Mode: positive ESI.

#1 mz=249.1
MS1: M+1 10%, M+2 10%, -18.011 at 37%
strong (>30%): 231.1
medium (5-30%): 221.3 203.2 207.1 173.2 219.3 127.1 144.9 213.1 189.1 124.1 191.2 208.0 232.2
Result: Tentative composition C9H13O8+. The call may need more than this one scan. RT 27.3 min. Energy setting: 35.

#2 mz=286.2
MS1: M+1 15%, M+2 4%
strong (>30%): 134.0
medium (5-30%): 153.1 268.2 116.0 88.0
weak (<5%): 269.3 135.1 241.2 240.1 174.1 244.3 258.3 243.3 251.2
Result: Tentative composition C14H24NO5+. The call may need more than this one scan. RT 30.8 min. Energy setting: 35.

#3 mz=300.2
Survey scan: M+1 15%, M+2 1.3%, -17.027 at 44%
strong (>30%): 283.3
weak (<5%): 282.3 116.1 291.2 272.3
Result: Tentative composition C12H30NO7+. The call may need more than this one scan. RT 17.7 min. Energy setting: 35.

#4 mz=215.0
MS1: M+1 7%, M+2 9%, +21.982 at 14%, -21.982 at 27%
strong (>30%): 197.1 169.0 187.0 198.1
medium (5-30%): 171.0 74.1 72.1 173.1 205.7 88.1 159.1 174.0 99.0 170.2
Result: Tentative composition C6H8NaO7+. The call may need more than this one scan. RT 9.1 min. Energy setting: 35.

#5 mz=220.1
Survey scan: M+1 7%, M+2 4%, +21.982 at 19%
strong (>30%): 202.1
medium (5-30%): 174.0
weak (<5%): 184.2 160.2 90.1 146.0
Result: Tentative composition C8H14NO6+. The call may need more than this one scan. RT 15.7 min. Energy setting: 35.

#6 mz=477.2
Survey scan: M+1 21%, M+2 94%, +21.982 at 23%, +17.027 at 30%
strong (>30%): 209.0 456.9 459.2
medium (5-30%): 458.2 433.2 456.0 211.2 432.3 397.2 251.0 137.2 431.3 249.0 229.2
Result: Tentative composition C25H33O9+. The call may need more than this one scan. RT 21.2 min. Energy setting: 35.

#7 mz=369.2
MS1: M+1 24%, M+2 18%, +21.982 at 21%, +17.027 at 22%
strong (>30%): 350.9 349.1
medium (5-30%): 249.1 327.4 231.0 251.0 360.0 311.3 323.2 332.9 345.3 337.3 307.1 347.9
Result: Tentative composition C17H25N2O7+. The call may need more than this one scan. RT 18.2 min. Energy setting: 35.

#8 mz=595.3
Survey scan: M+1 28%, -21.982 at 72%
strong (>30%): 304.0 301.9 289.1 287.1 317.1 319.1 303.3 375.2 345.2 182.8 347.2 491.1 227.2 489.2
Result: Tentative composition C25H49NaO12P+. The call may need more than this one scan. RT 32.8 min. Energy setting: 35.

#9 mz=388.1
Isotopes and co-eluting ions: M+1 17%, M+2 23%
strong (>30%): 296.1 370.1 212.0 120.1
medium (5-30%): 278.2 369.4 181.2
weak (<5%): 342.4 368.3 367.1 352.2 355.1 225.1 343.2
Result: Tentative composition C17H18N5O6+. The call may need more than this one scan. RT 16.9 min. Energy setting: 35.
Possible structures for C17H17N5O6 [M+H]+ (probability): Cc1cc2nc3c(=O)[nH]c(=O)nc-3n(CC(O)C(O)C(O)CO)c2cc1C#N 19%; [C-]#[N+]c1cc2c(cc1C)nc1c(=O)[nH]c(=O)nc-1n2CC(O)C(O)C(O)CO 10%; other 71%

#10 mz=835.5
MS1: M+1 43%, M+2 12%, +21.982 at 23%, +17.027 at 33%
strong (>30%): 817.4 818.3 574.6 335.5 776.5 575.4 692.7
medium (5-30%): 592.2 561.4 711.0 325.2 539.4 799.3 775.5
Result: Tentative composition C43H80O13P+. The call may need more than this one scan. RT 37.5 min. Energy setting: 35.

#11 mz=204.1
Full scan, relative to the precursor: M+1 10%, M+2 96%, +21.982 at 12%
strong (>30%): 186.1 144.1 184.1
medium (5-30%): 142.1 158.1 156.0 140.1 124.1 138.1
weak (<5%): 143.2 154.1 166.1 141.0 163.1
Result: Tentative composition C12H14NO2+. The call may need more than this one scan. RT 15.1 min. Energy setting: 35.

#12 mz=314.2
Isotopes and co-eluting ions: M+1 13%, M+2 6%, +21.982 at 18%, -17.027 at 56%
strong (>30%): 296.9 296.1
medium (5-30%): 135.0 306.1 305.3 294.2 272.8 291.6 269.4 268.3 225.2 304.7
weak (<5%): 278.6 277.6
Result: Tentative composition C12H28NO8+. The call may need more than this one scan. RT 14.8 min. Energy setting: 35.

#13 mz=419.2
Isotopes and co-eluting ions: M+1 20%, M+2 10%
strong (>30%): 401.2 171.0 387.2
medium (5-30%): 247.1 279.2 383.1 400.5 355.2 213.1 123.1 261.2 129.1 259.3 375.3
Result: Tentative composition C21H27N2O7+. The call may need more than this one scan. RT 24.5 min. Energy setting: 35.

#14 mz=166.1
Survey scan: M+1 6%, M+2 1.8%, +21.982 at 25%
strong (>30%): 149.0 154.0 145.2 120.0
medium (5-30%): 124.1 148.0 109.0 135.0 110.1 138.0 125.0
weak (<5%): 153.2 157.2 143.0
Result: Tentative composition C6H8N5O+. The call may need more than this one scan. RT 12.4 min. Energy setting: 35.

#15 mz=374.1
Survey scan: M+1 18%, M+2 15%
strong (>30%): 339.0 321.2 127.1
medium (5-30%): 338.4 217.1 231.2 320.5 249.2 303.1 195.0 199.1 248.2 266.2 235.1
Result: Tentative composition C16H24NO9+. The call may need more than this one scan. RT 22.5 min. Energy setting: 35.

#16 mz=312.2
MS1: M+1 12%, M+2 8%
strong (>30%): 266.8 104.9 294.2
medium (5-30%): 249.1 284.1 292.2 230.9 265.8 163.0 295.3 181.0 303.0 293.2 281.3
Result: Tentative composition C13H30NO7+. The call may need more than this one scan. RT 13.7 min. Energy setting: 35.

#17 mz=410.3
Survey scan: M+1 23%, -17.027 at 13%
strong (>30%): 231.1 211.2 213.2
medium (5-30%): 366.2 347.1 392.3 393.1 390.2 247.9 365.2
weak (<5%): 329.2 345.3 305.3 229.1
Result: Tentative composition C22H36NO6+. The call may need more than this one scan. RT 19.8 min. Energy setting: 35.

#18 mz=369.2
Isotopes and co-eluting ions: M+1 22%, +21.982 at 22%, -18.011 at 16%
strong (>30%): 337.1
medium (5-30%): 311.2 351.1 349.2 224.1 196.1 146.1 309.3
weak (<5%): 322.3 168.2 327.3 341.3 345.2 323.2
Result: Tentative composition C18H25O8+. The call may need more than this one scan. RT 19.0 min. Energy setting: 35.

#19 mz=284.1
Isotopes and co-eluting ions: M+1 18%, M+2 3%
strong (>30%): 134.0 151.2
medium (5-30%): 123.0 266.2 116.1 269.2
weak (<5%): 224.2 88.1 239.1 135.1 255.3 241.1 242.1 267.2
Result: Tentative composition C14H22NO5+. The call may need more than this one scan. RT 30.9 min. Energy setting: 35.

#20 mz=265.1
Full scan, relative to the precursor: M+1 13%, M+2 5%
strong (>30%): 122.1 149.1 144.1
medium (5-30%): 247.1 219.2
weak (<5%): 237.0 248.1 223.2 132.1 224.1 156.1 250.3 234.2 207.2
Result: Tentative composition C12H17N4OS+. The call may need more than this one scan. RT 9.0 min. Energy setting: 35.

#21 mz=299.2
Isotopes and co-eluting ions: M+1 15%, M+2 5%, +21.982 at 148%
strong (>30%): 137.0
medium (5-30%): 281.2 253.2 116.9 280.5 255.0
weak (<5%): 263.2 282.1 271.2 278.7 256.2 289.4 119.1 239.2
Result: Tentative composition C12H28O6P+. The call may need more than this one scan. RT 14.3 min. Energy setting: 35.

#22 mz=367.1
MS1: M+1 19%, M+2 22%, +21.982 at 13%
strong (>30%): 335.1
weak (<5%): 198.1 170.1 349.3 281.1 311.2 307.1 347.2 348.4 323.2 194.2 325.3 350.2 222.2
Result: Tentative composition C18H23O8+. The call may need more than this one scan. RT 20.2 min. Energy setting: 35.

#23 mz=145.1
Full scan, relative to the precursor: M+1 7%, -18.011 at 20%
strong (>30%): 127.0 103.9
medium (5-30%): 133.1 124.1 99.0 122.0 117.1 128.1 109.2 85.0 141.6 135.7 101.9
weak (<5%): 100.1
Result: Tentative composition C8H17O2+. The call may need more than this one scan. RT 20.8 min. Energy setting: 35.

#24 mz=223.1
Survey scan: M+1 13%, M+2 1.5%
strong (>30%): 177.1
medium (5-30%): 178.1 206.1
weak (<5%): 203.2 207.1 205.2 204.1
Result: Tentative composition C12H15O4+. The call may need more than this one scan. RT 12.2 min. Energy setting: 35.

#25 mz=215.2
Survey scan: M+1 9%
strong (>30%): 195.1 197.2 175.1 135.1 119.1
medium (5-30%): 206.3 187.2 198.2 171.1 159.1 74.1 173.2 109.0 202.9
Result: Tentative composition C16H23+. The call may need more than this one scan. RT 30.3 min. Energy setting: 35.

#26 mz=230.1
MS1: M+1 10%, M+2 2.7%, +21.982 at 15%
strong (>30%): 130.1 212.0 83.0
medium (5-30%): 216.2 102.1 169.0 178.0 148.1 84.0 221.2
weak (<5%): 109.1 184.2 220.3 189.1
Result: Tentative composition C10H16NO5+. The call may need more than this one scan. RT 19.7 min. Energy setting: 35.

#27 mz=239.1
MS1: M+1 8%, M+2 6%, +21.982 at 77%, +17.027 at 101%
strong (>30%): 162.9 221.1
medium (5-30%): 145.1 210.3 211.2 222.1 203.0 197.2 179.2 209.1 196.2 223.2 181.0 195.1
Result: Tentative composition C9H19O7+. The call may need more than this one scan. RT 7.8 min. Energy setting: 35.

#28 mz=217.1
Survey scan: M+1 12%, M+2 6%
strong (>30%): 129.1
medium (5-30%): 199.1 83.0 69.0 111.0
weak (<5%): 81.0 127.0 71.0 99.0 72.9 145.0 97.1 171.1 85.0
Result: Tentative composition C10H17O5+. The call may need more than this one scan. RT 13.0 min. Energy setting: 35.

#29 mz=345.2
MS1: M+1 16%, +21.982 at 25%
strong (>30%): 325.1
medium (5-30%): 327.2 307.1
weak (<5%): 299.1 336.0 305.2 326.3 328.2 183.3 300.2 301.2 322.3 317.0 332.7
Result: Tentative composition C20H25O5+. The call may need more than this one scan. RT 16.8 min. Energy setting: 35.

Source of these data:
Listed for the study as a whole: Medicago truncatula, blank sample
MS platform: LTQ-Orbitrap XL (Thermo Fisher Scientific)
This injection: organism: Medicago truncatula; cultivar: Jemalong A17; tissue: shoot
Study: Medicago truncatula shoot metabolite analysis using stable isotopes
